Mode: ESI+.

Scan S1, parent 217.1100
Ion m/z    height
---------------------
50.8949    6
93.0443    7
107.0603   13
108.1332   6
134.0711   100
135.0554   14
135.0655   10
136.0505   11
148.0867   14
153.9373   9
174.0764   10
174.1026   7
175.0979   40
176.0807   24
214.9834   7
Low-mass fragments fit 174.1026 C10H12N3+, 148.0867 C8H10N3+, 134.0711 C7H8N3+, 107.0603 C6H7N2+. Formula: undetermined. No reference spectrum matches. Retention time: 11.7 min.

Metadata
Organism or sample type: Homo sapiens
MS platform: Q Exactive
Study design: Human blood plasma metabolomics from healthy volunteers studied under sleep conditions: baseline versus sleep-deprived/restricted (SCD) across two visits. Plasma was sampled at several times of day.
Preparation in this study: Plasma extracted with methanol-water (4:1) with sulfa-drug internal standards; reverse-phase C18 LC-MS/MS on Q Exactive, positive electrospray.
Clinical group: sleep deprivation
Material: blood plasma
Time: Visit1
Method: C18 positive mode Q Exactive
Sampling clock time: 5:20
Extract: methanol-water (4:1)
Project: ONR Primary - Human-Plasma
